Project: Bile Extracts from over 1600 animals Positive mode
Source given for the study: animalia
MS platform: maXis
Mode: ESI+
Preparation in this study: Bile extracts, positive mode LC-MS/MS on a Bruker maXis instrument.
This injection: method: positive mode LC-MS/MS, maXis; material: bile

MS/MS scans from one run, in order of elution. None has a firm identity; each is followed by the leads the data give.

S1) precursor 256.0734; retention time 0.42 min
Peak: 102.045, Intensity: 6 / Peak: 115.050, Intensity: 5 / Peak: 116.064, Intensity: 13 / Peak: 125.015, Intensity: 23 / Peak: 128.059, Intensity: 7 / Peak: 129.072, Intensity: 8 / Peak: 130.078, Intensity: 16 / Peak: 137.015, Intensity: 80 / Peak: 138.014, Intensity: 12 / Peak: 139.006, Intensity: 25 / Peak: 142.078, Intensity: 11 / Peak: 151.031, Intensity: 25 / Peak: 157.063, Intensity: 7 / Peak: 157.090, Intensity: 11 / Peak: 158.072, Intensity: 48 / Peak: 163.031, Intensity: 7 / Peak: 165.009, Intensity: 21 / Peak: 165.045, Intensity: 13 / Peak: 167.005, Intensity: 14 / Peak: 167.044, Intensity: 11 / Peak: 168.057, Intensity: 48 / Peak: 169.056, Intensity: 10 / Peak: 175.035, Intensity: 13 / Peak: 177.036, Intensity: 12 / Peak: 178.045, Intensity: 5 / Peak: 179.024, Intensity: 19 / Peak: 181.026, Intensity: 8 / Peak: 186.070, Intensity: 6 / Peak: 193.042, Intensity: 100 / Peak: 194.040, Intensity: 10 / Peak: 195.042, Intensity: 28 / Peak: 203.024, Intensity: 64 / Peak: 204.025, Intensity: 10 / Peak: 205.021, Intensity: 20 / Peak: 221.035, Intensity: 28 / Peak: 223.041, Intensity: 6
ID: Neutral losses: C3H9NO2 to 165.009. Tentative formulas, best first: C11H15NO4P+ 0.44. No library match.

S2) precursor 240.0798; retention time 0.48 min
Peak: 115.055, Intensity: 35 C9H7+ / Peak: 116.062, Intensity: 28 / Peak: 117.071, Intensity: 17 C9H9+ / Peak: 125.016, Intensity: 81 C7H6Cl+ chlorobenzyl / Peak: 126.020, Intensity: 7 / Peak: 127.010, Intensity: 19 / Peak: 137.016, Intensity: 8 C8H6Cl+ / Peak: 138.010, Intensity: 9 C7H5ClN+ / Peak: 138.994, Intensity: 19 C7H4ClO+ / Peak: 139.033, Intensity: 9 / Peak: 140.007, Intensity: 6 / Peak: 141.073, Intensity: 12 / Peak: 142.076, Intensity: 58 / Peak: 149.026, Intensity: 8 / Peak: 149.050, Intensity: 6 / Peak: 151.031, Intensity: 100 C9H8Cl+ / Peak: 152.017, Intensity: 7 / Peak: 152.067, Intensity: 6 / Peak: 153.028, Intensity: 26 / Peak: 162.022, Intensity: 10 / Peak: 163.030, Intensity: 7 C10H8Cl+ / Peak: 165.051, Intensity: 6 / Peak: 168.035, Intensity: 6 / Peak: 168.059, Intensity: 9 C9H11ClN+ / Peak: 170.071, Intensity: 6 C9H13ClN+ / Peak: 177.048, Intensity: 50 C11H10Cl+ / Peak: 178.045, Intensity: 8 / Peak: 179.038, Intensity: 25 / Peak: 181.027, Intensity: 10 / Peak: 194.079, Intensity: 7 / Peak: 195.060, Intensity: 15 / Peak: 196.065, Intensity: 8 / Peak: 197.053, Intensity: 13 / Peak: 205.042, Intensity: 9 C12H10ClO+ / Peak: 207.053, Intensity: 10 / Peak: 238.107, Intensity: 9
ID: Likely Hydroxynorketamine, NC1(c2ccccc2Cl)CCCC(O)C1=O (C12H14ClNO2, [M+H]+). Class: Benzene and substituted derivatives.
Possible structures for C12H14ClNO2 [M+H]+ (probability): 73% Hydroxynorketamine, NC1(c2ccccc2Cl)CCCC(O)C1=O | 27% not listed

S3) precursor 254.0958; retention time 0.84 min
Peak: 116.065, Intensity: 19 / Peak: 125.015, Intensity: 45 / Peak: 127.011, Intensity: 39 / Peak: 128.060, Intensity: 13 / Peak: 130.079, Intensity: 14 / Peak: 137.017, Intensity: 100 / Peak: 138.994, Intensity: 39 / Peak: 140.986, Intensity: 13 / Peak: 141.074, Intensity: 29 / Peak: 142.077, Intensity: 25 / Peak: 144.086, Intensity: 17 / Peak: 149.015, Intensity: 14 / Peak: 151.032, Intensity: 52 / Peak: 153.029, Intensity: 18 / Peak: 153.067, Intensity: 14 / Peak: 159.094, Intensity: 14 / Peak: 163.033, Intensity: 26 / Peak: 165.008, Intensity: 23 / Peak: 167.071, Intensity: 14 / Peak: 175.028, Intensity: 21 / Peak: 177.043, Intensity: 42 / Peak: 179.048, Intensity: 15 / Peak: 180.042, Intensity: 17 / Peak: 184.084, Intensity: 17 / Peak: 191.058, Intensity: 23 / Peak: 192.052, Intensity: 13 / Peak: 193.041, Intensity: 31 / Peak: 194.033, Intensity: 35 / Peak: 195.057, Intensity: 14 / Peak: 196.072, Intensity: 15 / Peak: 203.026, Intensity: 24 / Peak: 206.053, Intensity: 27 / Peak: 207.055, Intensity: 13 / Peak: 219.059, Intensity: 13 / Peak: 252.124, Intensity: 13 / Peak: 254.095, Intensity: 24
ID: Neutral losses: H2O + NH3 to 219.059, C3H9NO2 to 163.033. Formula: undetermined. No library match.

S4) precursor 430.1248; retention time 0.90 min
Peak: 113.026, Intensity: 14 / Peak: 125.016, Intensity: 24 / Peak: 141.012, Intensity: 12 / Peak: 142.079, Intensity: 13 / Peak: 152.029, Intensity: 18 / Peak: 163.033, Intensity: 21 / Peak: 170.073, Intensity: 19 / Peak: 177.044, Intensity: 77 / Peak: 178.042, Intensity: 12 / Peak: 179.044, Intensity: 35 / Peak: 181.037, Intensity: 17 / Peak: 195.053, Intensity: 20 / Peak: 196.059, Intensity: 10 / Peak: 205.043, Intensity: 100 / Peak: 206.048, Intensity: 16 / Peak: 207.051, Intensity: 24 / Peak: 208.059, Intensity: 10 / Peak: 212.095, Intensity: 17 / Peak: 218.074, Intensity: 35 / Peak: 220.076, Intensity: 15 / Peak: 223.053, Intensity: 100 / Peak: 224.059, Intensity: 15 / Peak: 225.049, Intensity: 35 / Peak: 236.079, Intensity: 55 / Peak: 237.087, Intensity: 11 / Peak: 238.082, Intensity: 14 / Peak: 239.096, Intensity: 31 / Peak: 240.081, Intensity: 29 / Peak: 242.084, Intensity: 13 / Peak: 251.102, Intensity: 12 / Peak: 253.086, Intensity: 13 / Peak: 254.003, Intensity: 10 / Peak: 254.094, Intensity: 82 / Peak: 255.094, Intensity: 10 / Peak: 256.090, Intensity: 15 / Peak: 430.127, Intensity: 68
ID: Neutral losses: C6H8O6 to 254.094. Tentative formulas, best first: C21H24N3O3S2+ 0.18. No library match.

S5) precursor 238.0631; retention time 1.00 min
Peak: 115.054, Intensity: 9 C9H7+ / Peak: 116.062, Intensity: 10 / Peak: 125.015, Intensity: 39 C7H6Cl+ / Peak: 129.069, Intensity: 11 C10H9+ / Peak: 130.076, Intensity: 16 / Peak: 137.017, Intensity: 12 / Peak: 138.994, Intensity: 15 C7H4ClO+ / Peak: 141.071, Intensity: 16 C11H9+ / Peak: 142.079, Intensity: 33 / Peak: 149.015, Intensity: 10 C9H6Cl+ / Peak: 151.031, Intensity: 33 C9H8Cl+ / Peak: 156.081, Intensity: 20 C11H10N+ / Peak: 157.068, Intensity: 9 / Peak: 157.090, Intensity: 26 / Peak: 158.075, Intensity: 23 / Peak: 165.049, Intensity: 9 / Peak: 166.045, Intensity: 10 / Peak: 167.071, Intensity: 7 / Peak: 168.058, Intensity: 100 C9H11ClN+ / Peak: 169.066, Intensity: 20 C12H9O+ / Peak: 170.074, Intensity: 8 / Peak: 175.033, Intensity: 30 C11H8Cl+ / Peak: 177.043, Intensity: 30 / Peak: 179.031, Intensity: 16 / Peak: 181.041, Intensity: 13 C10H10ClO+ / Peak: 185.060, Intensity: 16 / Peak: 185.083, Intensity: 13 / Peak: 186.069, Intensity: 19 / Peak: 192.059, Intensity: 41 C11H11ClN+ / Peak: 193.042, Intensity: 27 C11H10ClO+ / Peak: 194.052, Intensity: 15 / Peak: 195.041, Intensity: 10 / Peak: 203.025, Intensity: 22 C12H8ClO+ / Peak: 205.030, Intensity: 10 / Peak: 205.042, Intensity: 12 / Peak: 220.053, Intensity: 20 C12H11ClNO+
ID: Tentative composition C12H13ClNO2+.

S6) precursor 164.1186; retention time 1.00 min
Peak: 102.008, Intensity: 5 / Peak: 103.017, Intensity: 5 / Peak: 103.055, Intensity: 73 C8H7+ / Peak: 104.052, Intensity: 13 / Peak: 105.071, Intensity: 68 C8H9+ / Peak: 106.073, Intensity: 14 / Peak: 107.074, Intensity: 65 / Peak: 118.058, Intensity: 11 / Peak: 120.082, Intensity: 62 C8H10N+ / Peak: 122.066, Intensity: 6 / Peak: 122.095, Intensity: 35 / Peak: 123.073, Intensity: 6 / Peak: 123.099, Intensity: 8 / Peak: 127.048, Intensity: 8 / Peak: 130.064, Intensity: 35 / Peak: 131.070, Intensity: 13 / Peak: 132.069, Intensity: 74 / Peak: 133.074, Intensity: 16 / Peak: 146.072, Intensity: 8 / Peak: 147.089, Intensity: 100 / Peak: 148.051, Intensity: 5 / Peak: 148.078, Intensity: 26 / Peak: 148.096, Intensity: 23 / Peak: 149.083, Intensity: 6 / Peak: 164.119, Intensity: 37 C9H14N3+ (precursor)
ID: C9H14N3+; most likely C9H13N3 as [M+H]+. No structure assigned. Class: Benzene and substituted derivatives.

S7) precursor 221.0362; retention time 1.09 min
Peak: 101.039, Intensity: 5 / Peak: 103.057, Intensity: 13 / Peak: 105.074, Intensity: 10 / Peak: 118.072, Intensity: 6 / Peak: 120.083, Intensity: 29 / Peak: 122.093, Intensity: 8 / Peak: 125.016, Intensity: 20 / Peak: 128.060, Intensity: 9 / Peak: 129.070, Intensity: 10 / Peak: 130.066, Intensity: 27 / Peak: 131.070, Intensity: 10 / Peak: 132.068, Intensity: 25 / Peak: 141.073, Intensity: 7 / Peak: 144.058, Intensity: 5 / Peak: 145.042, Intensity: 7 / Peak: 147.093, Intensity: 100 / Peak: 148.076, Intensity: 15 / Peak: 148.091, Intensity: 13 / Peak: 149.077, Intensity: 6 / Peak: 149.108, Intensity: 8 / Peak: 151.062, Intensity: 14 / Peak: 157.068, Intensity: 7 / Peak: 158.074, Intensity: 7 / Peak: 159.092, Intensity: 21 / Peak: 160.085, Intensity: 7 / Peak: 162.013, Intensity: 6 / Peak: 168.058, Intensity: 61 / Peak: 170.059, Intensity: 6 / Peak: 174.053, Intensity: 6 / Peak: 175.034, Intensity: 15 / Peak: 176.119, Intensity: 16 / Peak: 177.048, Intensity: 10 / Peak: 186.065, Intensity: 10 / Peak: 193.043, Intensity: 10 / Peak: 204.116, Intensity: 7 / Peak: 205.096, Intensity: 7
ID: Tentative composition C12H10ClO2+. This scan alone may not settle the call. Much of the strong signal is not assigned to this ion.

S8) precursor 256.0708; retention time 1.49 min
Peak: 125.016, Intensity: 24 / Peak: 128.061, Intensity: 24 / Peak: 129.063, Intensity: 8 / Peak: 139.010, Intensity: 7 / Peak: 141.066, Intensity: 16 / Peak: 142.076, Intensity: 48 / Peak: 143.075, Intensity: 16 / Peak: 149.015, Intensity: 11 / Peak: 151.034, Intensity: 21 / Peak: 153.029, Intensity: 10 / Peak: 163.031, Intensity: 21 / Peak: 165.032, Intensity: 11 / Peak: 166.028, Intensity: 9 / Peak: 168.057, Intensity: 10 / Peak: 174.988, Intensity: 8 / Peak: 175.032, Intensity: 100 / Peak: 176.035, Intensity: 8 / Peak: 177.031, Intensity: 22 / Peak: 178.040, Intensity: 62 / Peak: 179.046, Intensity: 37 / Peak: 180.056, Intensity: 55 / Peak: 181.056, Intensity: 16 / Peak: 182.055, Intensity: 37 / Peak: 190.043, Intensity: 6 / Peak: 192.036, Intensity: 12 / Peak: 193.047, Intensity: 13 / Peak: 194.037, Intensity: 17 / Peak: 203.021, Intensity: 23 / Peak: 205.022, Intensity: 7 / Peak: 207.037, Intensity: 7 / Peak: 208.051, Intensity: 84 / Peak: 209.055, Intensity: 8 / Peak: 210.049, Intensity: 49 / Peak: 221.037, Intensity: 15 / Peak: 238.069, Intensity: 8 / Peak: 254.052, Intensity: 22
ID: Tentative formulas, best first: C11H15NO4P+ 0.10. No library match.

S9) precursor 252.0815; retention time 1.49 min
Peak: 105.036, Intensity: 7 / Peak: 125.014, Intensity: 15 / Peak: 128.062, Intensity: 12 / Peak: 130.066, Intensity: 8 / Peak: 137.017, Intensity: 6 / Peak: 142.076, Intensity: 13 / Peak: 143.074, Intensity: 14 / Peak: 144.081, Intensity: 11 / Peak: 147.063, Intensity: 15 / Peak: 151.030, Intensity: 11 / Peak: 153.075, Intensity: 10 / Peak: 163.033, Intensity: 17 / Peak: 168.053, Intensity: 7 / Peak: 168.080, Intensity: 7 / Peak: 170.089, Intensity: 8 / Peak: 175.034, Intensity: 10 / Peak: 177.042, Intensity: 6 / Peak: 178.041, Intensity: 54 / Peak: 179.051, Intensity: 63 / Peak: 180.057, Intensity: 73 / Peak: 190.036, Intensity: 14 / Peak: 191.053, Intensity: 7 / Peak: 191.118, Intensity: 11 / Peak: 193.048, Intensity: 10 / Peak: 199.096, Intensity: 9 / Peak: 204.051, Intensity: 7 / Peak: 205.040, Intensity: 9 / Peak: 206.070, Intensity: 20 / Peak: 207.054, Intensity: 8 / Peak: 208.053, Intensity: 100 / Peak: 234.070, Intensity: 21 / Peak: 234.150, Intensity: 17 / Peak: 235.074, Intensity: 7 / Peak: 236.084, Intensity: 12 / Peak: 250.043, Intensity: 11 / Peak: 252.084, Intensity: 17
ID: Neutral losses: H2O to 234.070. Small ions: 130.066 C9H8N+. Formula: undetermined. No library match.

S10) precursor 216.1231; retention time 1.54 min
Peak: 95.087, Intensity: 100 C7H11+ / Peak: 96.086, Intensity: 4 / Peak: 97.066, Intensity: 5 C6H9O+ / Peak: 98.094, Intensity: 3 / Peak: 99.066, Intensity: 3 / Peak: 105.036, Intensity: 9 / Peak: 108.088, Intensity: 3 / Peak: 116.106, Intensity: 4 / Peak: 123.083, Intensity: 3 / Peak: 129.004, Intensity: 4 / Peak: 130.884, Intensity: 3 / Peak: 133.051, Intensity: 4 / Peak: 138.995, Intensity: 13 / Peak: 140.002, Intensity: 5 / Peak: 140.079, Intensity: 4 / Peak: 140.110, Intensity: 4 / Peak: 140.992, Intensity: 6 / Peak: 141.096, Intensity: 5 / Peak: 144.046, Intensity: 5 / Peak: 148.102, Intensity: 4 / Peak: 155.065, Intensity: 3 / Peak: 156.019, Intensity: 11 / Peak: 157.031, Intensity: 4 / Peak: 165.009, Intensity: 3 / Peak: 168.013, Intensity: 4 / Peak: 172.131, Intensity: 3 / Peak: 174.024, Intensity: 5 / Peak: 193.014, Intensity: 3 / Peak: 210.038, Intensity: 7
ID: Tentative composition C10H18NO4+.

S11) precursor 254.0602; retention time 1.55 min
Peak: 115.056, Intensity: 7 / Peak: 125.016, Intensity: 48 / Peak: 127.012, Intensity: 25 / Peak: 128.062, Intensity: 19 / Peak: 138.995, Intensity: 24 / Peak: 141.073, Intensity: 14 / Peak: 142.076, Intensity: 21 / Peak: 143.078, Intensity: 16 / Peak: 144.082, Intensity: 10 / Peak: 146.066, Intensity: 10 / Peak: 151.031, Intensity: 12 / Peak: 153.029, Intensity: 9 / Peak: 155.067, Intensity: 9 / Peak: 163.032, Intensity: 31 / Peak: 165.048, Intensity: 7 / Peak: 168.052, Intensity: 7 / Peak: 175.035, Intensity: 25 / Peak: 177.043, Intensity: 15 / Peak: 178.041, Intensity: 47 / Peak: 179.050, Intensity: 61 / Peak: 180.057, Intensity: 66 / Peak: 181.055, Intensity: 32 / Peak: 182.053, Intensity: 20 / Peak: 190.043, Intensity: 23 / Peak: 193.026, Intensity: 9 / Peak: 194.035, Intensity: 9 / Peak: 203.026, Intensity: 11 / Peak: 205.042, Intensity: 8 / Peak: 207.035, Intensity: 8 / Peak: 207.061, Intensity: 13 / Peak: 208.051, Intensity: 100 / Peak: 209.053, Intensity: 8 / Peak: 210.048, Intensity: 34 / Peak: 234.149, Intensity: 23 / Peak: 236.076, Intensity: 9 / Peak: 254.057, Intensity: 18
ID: Neutral losses: CH2O2 + H2O to 190.043. Formula: undetermined. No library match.

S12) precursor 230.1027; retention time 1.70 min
Peak: 95.090, Intensity: 5 / Peak: 107.054, Intensity: 12 / Peak: 109.064, Intensity: 100 C7H9O+ / Peak: 110.068, Intensity: 11 / Peak: 110.100, Intensity: 10 / Peak: 111.047, Intensity: 9 / Peak: 119.047, Intensity: 21 / Peak: 121.066, Intensity: 8 C8H9O+ / Peak: 126.086, Intensity: 6 / Peak: 133.994, Intensity: 6 / Peak: 135.078, Intensity: 5 / Peak: 136.970, Intensity: 5 / Peak: 137.060, Intensity: 50 C8H9O2+ / Peak: 138.065, Intensity: 7 / Peak: 138.100, Intensity: 9 / Peak: 142.091, Intensity: 8 / Peak: 148.071, Intensity: 9 / Peak: 149.067, Intensity: 5 / Peak: 154.067, Intensity: 7 / Peak: 155.063, Intensity: 6 / Peak: 157.075, Intensity: 6 / Peak: 162.042, Intensity: 7 / Peak: 167.160, Intensity: 5 / Peak: 169.067, Intensity: 5 / Peak: 176.106, Intensity: 5 / Peak: 201.055, Intensity: 5 / Peak: 227.051, Intensity: 5
ID: Tentative composition C10H16NO5+.

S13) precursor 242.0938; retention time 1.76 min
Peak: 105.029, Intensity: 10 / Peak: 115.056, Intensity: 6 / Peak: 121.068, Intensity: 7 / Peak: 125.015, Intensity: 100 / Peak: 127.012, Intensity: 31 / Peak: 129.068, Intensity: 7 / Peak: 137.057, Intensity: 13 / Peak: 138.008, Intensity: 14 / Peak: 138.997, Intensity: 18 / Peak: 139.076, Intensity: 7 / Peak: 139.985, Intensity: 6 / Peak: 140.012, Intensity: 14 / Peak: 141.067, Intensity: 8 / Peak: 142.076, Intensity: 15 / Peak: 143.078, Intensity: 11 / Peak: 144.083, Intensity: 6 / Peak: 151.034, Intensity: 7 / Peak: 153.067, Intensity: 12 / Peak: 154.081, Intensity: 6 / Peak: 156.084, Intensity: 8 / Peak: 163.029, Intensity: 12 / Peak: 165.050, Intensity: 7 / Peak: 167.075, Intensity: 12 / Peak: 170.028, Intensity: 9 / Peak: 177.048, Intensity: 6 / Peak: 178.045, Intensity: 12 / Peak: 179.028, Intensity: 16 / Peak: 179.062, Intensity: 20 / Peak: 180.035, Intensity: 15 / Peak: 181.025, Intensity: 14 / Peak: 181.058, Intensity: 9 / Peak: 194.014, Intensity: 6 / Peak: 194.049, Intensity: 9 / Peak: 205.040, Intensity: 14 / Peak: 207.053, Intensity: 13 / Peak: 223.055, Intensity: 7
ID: Tentative composition C12H17ClNO2+. This ion alone may not settle the call. Much of the strong signal is not assigned to this ion.

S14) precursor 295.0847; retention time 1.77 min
Peak: 125.009, Intensity: 4 / Peak: 130.067, Intensity: 4 C9H8N+ / Peak: 134.098, Intensity: 3 / Peak: 138.013, Intensity: 4 / Peak: 143.073, Intensity: 15 / Peak: 147.092, Intensity: 8 C9H11N2+ / Peak: 148.077, Intensity: 3 / Peak: 149.019, Intensity: 3 / Peak: 149.104, Intensity: 4 / Peak: 151.011, Intensity: 4 / Peak: 151.032, Intensity: 4 C9H8Cl+ / Peak: 154.041, Intensity: 7 C8H9ClN+ / Peak: 177.031, Intensity: 3 / Peak: 178.042, Intensity: 100 C10H9ClN+ / Peak: 179.045, Intensity: 17 / Peak: 180.040, Intensity: 31 / Peak: 185.105, Intensity: 4 / Peak: 206.027, Intensity: 3 / Peak: 220.053, Intensity: 3 / Peak: 221.056, Intensity: 3 / Peak: 222.051, Intensity: 3 / Peak: 231.057, Intensity: 3 / Peak: 246.100, Intensity: 4 / Peak: 252.049, Intensity: 3 / Peak: 276.157, Intensity: 4 / Peak: 277.078, Intensity: 3 / Peak: 295.082, Intensity: 6 C14H16ClN2O3+ (precursor)
ID: C14H16ClN2O3+; most likely C14H15ClN2O3 as [M+H]+. No structure assigned.
Possible structures for C14H15ClN2O3 [M+H]+ (probability): 20% O=C(O)CCC(=O)NCCc1c[nH]c2ccc(Cl)cc12 (in silico) | 80% not listed

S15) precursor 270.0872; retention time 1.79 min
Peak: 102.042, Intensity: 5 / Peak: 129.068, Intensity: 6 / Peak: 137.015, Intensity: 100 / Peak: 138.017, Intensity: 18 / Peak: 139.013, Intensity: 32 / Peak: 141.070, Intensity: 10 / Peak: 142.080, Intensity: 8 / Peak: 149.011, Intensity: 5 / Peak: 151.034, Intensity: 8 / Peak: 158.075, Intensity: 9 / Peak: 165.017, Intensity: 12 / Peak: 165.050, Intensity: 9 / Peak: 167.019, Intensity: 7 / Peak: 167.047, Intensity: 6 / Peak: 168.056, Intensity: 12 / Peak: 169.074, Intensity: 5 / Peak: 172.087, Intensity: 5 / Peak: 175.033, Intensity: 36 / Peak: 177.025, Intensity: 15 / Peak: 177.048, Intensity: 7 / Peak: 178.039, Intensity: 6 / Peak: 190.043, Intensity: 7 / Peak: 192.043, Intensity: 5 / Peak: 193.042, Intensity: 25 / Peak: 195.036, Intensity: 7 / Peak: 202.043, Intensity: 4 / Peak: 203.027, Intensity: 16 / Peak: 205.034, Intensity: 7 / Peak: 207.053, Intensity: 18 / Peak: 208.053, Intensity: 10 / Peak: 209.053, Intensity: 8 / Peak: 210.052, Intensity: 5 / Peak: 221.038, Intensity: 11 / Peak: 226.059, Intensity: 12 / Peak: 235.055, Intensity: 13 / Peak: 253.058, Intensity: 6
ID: Tentative formulas, best first: C11H16N3O3S+ 0.17. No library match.

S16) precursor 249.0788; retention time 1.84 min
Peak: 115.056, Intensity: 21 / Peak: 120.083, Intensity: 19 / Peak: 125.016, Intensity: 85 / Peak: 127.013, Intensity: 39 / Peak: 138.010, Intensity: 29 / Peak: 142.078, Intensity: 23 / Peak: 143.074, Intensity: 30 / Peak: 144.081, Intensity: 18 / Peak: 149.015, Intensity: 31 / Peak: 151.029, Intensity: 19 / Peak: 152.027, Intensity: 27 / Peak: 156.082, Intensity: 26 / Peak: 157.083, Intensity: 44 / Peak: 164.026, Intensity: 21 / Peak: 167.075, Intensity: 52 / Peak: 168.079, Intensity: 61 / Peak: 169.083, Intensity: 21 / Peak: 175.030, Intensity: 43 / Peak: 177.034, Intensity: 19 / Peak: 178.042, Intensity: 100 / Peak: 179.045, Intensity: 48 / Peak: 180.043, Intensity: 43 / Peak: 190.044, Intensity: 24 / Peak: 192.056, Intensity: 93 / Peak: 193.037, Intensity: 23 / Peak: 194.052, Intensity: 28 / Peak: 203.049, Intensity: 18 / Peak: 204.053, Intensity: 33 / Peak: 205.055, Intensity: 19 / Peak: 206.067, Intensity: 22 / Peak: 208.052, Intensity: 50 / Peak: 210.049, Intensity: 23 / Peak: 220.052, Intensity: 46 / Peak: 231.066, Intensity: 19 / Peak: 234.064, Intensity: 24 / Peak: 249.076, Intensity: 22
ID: Tentative formulas, best first: C13H14ClN2O+ 0.69. The first would be C13H13ClN2O as [M+H]+. Assuming C13H14ClN2O+: assigned ions: 220.052 C12H11ClNO+, 208.052 C11H11ClNO+, 205.055 C11H10ClN2+, 192.056 C11H11ClN+, 190.044 C11H9ClN+, 178.042 C10H9ClN+, 175.030 C11H8Cl+, 168.079 C12H10N+, 164.026 C9H7ClN+, 156.082 C11H10N+, 152.027 C8H7ClN+, 149.015 C9H6Cl+, 144.081 C10H10N+, 138.010 C7H5ClN+, 125.016 C7H6Cl+, 115.056 C9H7+. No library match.
